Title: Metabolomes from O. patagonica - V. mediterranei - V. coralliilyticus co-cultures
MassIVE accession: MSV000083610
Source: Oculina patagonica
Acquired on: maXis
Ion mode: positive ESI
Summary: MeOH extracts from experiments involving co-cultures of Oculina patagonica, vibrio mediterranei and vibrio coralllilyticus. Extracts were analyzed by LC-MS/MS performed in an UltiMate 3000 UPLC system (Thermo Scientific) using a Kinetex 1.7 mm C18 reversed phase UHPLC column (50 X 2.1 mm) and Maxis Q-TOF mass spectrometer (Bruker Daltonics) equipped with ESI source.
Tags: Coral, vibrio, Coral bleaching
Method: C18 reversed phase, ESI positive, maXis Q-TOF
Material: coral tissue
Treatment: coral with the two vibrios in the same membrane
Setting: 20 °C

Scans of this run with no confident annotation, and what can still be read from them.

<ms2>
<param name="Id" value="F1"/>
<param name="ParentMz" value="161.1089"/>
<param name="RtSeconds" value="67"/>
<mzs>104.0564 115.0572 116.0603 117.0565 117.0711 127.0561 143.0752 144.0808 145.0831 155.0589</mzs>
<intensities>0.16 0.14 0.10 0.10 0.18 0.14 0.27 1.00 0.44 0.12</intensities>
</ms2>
[M+H]+ of C10H12N2, probably Tryptamine, NCCc1c[nH]c2ccccc12. Much of the strong signal is not assigned to this ion.

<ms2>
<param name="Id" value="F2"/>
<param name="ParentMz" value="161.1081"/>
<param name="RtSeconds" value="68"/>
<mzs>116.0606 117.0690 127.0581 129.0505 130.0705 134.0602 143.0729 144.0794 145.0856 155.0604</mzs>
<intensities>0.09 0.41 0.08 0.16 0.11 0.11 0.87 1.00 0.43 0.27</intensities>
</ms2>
Composition C10H13N2+; not identified further. A better scan would help confirm this.

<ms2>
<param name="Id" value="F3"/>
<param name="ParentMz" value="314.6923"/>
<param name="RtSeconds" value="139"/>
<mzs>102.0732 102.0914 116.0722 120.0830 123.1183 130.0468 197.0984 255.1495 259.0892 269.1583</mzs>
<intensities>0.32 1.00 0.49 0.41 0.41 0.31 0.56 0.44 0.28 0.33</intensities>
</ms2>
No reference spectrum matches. No formula scored well.

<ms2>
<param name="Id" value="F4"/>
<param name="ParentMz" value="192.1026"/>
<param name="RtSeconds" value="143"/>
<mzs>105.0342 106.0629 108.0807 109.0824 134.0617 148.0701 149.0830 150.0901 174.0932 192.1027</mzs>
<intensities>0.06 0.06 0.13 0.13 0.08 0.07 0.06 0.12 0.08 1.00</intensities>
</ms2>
Ion formula probably C11H14NO2+.

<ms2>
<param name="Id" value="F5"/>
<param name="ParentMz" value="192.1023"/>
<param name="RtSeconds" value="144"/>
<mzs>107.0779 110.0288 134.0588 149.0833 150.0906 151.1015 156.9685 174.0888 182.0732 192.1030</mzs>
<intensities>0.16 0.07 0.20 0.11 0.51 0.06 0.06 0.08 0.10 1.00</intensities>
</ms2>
Composition C11H14NO2+; not identified further. A better scan would help confirm this.

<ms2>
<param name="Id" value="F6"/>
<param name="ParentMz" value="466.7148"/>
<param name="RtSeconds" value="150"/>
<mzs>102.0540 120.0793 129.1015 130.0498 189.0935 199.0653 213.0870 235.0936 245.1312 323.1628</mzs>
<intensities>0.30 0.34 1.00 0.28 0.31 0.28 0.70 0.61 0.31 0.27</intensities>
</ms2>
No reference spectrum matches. No formula scored well. By mass alone: 130.0498 C5H8NO3+, 102.0540 C4H8NO2+.

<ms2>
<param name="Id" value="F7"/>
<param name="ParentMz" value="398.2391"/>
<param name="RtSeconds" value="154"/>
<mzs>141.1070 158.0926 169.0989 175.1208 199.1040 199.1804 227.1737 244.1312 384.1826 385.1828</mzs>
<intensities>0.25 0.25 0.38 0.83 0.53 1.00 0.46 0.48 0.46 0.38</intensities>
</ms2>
Ion formula probably C18H32N5O5+. This ion alone may not settle the call.
Peak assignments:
  m/z 158.0926 C6H12N3O2+
  m/z 199.1040 C4H15N4O5+
  m/z 199.1804 C11H23N2O+

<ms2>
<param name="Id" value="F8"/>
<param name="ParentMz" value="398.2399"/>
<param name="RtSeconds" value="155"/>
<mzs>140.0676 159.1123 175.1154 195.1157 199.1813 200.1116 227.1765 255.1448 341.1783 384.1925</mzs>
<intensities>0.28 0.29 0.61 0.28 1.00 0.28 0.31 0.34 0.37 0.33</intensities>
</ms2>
Ion formula probably C18H32N5O5+. This ion alone may not settle the call.
Peak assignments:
  m/z 159.1123 C7H15N2O2+
  m/z 195.1157 C15H15+
  m/z 199.1813 C11H23N2O+
  m/z 227.1765 C12H23N2O2+
  m/z 255.1448 C11H19N4O3+

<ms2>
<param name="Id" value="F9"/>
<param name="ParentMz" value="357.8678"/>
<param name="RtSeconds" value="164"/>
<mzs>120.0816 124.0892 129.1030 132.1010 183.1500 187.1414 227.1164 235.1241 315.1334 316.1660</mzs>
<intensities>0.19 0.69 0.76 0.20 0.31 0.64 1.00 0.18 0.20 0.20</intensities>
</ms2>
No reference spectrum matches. No formula scored well. By mass alone: 120.0816 C8H10N+. Commonly read as 120.0816 (phenylalanine immonium), though other structures fit.

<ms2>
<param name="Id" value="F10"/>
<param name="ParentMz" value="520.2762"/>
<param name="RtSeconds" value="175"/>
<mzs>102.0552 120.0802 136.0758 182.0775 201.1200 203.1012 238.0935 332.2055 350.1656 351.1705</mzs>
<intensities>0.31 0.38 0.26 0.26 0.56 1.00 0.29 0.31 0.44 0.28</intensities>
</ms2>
Likely formula C25H37N5O7 ([M+H]+, ion C25H38N5O7+). Class: Polypeptides. A better scan would help confirm this.
Peak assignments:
  m/z 102.0552 C4H8NO2+
  m/z 120.0802 C8H10N+
  m/z 136.0758 C8H10NO+
  m/z 182.0775 C4H12N3O5+
  m/z 332.2055 C16H30NO6+
  m/z 350.1656 C12H24N5O7+

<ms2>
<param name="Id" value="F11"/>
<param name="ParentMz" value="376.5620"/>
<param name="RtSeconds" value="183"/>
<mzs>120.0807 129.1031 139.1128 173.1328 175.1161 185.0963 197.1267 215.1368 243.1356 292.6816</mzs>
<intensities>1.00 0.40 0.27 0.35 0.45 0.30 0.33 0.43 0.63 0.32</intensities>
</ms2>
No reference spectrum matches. No formula scored well. By mass alone: 173.1328 C13H17+, 139.1128 C9H15O+, 129.1031 C6H13N2O+, 120.0807 C8H10N+. Commonly read as 120.0807 (phenylalanine immonium), though other structures fit.

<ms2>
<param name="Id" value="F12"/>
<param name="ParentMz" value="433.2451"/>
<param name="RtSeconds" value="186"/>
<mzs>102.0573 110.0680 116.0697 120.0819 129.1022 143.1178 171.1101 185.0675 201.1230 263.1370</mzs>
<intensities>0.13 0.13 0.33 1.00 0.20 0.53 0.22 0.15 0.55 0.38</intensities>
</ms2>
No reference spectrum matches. No formula scored well. By mass alone: 120.0819 C8H10N+, 116.0697 C5H10NO2+. Commonly read as 120.0819 (phenylalanine immonium), though other structures fit.

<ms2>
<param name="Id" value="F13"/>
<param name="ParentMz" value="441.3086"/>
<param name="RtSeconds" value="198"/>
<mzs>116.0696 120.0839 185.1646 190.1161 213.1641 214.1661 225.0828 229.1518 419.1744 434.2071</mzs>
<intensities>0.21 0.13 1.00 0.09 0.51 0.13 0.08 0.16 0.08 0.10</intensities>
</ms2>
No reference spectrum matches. No formula scored well. By mass alone: 116.0696 C5H10NO2+.

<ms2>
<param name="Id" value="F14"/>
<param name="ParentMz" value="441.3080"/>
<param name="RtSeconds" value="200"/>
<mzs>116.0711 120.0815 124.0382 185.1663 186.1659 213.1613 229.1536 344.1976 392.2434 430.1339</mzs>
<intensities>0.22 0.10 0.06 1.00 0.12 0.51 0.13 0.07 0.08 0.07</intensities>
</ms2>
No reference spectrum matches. No formula scored well. By mass alone: 120.0815 C8H10N+, 116.0711 C5H10NO2+.

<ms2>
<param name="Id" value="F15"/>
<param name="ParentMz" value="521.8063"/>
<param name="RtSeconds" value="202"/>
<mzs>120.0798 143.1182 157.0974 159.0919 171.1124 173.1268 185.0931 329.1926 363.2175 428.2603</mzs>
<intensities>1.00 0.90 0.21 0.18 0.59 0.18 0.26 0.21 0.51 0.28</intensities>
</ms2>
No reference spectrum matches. No formula scored well.

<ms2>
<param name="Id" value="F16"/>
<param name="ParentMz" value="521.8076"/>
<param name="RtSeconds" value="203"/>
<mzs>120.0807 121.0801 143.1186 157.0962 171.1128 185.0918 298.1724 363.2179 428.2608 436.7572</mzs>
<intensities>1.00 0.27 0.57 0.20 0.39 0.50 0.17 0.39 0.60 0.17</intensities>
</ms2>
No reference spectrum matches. No formula scored well. By mass alone: 120.0807 C8H10N+. Commonly read as 120.0807 (phenylalanine immonium), though other structures fit.

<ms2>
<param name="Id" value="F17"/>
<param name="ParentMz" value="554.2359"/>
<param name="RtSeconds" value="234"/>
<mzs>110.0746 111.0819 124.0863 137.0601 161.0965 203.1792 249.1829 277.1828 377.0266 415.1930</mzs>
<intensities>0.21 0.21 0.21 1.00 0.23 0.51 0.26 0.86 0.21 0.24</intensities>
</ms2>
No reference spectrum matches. No formula scored well. By mass alone: 111.0819 C7H11O+.

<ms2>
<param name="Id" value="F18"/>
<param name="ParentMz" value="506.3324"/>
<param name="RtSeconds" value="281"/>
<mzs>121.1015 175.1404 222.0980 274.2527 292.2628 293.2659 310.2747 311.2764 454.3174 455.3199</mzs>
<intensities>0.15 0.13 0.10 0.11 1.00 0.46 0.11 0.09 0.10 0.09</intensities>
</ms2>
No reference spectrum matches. No formula scored well. By mass alone: 121.1015 C9H13+.

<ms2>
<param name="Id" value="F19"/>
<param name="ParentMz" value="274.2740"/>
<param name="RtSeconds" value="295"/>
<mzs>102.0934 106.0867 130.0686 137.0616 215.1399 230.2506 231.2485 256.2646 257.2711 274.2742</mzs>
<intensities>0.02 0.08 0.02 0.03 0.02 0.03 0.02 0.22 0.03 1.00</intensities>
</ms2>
Likely formula C16H35NO2 ([M+H]+, ion C16H36NO2+).
Structure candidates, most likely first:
  Palmitic acid, CCCCCCCCCCCCCCCC(=O)O as [M+NH4]+, p=0.08
  Lauryldiethanolamine, CCCCCCCCCCCCN(CCO)CCO as [M+H]+, p=0.04
  none of these, p=0.88
Peak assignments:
  m/z 106.0867 C4H12NO2+
  m/z 256.2646 C16H34NO+
  m/z 274.2742 C16H36NO2+ (precursor)

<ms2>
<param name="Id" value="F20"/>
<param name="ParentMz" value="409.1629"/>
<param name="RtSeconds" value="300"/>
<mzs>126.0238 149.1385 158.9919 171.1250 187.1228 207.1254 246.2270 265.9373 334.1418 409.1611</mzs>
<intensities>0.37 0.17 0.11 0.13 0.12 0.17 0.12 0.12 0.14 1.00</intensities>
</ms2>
Composition C22H26NaO6+; not identified further. This ion alone may not settle the call. Much of the strong signal is not assigned to this ion.

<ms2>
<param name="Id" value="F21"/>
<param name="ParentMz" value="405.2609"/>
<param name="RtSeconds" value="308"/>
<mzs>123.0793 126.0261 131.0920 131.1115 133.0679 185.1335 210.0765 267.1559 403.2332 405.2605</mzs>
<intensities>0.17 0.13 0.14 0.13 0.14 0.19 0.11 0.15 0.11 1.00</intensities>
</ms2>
Ion formula probably C22H38NaO5+. This ion alone may not settle the call.

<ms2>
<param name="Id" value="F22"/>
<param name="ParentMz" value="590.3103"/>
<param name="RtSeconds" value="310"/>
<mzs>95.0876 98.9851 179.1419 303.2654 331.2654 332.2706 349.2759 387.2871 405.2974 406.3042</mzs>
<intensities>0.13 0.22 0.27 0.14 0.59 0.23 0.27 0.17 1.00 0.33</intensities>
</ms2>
Likely formula C28H48NO10P ([M+H]+, ion C28H49NO10P+). A better scan would help confirm this.
Structure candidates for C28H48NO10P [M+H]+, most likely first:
  CCCCCc1oc(C=CCCCCCCCCC(=O)OCC(O)COP(=O)(O)OCC(N)C(=O)O)c(C)c1C (in silico), p=0.13
  none of these, p=0.87
Peak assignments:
  m/z 98.9851 H4O4P+
  m/z 179.1419 C12H19O+
  m/z 331.2654 C22H35O2+
  m/z 349.2759 C22H37O3+
  m/z 387.2871 C25H39O3+
  m/z 405.2974 C25H41O4+

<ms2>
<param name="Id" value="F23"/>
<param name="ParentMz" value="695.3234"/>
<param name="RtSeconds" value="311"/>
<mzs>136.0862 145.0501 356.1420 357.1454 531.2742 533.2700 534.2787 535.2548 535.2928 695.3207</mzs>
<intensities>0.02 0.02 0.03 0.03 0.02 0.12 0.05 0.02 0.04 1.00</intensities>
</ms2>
Ion formula probably C33H52NaO14+.
Peak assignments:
  m/z 145.0501 C6H9O4+
  m/z 533.2700 C27H42NaO9+
  m/z 695.3207 C33H52NaO14+ (precursor)

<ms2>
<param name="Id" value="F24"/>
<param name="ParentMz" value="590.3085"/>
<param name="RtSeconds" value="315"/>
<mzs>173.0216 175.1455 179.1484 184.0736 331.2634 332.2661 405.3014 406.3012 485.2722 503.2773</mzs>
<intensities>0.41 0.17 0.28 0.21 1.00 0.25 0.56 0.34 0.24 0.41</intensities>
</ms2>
Likely formula C28H48NO10P ([M+H]+, ion C28H49NO10P+).
Structure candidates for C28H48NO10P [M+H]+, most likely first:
  CCCCCc1oc(C=CCCCCCCCCC(=O)OCC(O)COP(=O)(O)OCC(N)C(=O)O)c(C)c1C (in silico), p=0.17
  none of these, p=0.83
Peak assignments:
  m/z 173.0216 C3H10O6P+
  m/z 184.0736 C5H15NO4P+
  m/z 331.2634 C22H35O2+
  m/z 405.3014 C25H41O4+
  m/z 503.2773 C25H44O8P+

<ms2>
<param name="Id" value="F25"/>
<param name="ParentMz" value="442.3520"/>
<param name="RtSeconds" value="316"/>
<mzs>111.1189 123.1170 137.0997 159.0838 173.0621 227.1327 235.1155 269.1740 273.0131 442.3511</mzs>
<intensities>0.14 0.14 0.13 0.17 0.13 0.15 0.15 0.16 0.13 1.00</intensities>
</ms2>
Ion formula probably C25H48NO5+.

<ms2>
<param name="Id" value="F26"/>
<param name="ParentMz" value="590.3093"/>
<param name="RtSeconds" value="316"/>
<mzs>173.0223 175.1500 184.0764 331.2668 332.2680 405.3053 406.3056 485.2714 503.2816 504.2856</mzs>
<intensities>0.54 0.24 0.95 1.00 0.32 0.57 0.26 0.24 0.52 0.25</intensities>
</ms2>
Likely formula C28H48NO10P ([M+H]+, ion C28H49NO10P+). Class: Glycerophospholipids.
Structure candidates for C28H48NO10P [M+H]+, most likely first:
  CCCCCc1oc(C=CCCCCCCCCC(=O)OCC(O)COP(=O)(O)OCC(N)C(=O)O)c(C)c1C (in silico), p=0.17
  none of these, p=0.83
Peak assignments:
  m/z 184.0764 C12H10NO+
  m/z 406.3056 C21H45NO4P+

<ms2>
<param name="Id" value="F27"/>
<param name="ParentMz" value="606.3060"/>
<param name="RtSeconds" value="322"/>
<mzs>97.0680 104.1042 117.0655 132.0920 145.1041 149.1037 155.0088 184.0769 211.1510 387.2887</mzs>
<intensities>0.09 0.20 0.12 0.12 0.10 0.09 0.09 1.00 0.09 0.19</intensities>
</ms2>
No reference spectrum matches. No formula scored well. By mass alone: 117.0655 C4H9N2O2+.

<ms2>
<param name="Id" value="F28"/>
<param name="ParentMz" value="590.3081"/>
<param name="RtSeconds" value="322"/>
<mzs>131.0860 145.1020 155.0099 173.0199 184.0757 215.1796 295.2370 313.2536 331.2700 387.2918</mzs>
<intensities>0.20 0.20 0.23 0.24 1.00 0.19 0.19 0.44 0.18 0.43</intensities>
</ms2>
Likely formula C28H48NO10P ([M+H]+, ion C28H49NO10P+). A better scan would help confirm this.
Structure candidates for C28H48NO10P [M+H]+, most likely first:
  CCCCCc1oc(C=CCCCCCCCCC(=O)OCC(O)COP(=O)(O)OCC(N)C(=O)O)c(C)c1C (in silico), p=0.13
  none of these, p=0.87
Peak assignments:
  m/z 131.0860 C10H11+
  m/z 145.1020 C11H13+
  m/z 155.0099 C3H8O5P+
  m/z 173.0199 C3H10O6P+
  m/z 184.0757 C12H10NO+
  m/z 215.1796 C16H23+
  m/z 313.2536 C22H33O+
  m/z 387.2918 C25H39O3+

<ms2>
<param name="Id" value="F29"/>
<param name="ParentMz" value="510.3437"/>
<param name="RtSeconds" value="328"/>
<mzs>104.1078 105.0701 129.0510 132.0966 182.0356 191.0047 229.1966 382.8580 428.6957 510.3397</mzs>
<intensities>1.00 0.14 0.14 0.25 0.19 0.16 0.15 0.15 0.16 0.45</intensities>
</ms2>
Ion formula probably C28H48NO7+. A better scan would help confirm this.
Peak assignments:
  m/z 104.1078 C5H14NO+
  m/z 105.0701 C8H9+
  m/z 229.1966 C17H25+
  m/z 510.3397 C28H48NO7+ (precursor)

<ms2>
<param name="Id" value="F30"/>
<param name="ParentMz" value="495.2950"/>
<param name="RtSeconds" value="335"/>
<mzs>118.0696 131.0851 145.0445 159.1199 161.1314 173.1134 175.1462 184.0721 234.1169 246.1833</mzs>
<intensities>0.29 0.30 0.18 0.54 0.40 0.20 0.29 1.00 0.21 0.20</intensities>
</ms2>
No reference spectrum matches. No formula scored well.

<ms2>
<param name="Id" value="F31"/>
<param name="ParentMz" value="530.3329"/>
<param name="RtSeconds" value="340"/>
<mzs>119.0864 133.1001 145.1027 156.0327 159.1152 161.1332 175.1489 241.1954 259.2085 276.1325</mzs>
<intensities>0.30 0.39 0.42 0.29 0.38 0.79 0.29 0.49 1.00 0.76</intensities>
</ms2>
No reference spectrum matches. No formula scored well. By mass alone: 161.1332 C12H17+, 119.0864 C9H11+.

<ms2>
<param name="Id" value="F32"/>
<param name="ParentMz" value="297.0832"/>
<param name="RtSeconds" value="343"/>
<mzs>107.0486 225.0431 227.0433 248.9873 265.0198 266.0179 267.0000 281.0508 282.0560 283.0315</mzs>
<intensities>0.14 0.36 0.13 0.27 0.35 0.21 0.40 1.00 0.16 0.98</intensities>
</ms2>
Likely siloxane background ion.

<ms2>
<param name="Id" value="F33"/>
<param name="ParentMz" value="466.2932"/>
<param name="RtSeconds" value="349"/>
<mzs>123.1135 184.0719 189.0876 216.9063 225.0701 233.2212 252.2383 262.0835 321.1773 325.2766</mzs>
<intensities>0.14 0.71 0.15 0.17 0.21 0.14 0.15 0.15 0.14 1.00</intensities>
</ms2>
Ion formula probably C22H45NO7P+. Class: Glycerophospholipids.
Peak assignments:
  m/z 184.0719 C5H15NO4P+
  m/z 325.2766 C20H37O3+

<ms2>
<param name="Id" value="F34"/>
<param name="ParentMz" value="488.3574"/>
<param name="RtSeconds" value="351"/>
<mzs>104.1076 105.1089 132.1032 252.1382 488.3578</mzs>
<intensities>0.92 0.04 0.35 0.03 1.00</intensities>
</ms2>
Likely CCCCCCC=CCCCCCCCC(=O)OCC(O)COC(OCC[N+](C)(C)C)C(=O)[O-] or a close isomer (C26H49NO7, [M+H]+).
Structure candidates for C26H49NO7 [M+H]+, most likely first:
  CCCCCCC=CCCCCCCCC(=O)OCC(O)COC(OCC[N+](C)(C)C)C(=O)[O-], p=0.74
  none of these, p=0.26
Peak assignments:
  m/z 104.1076 C5H14NO+
  m/z 132.1032 C6H14NO2+
  m/z 488.3578 C26H50NO7+ (precursor)
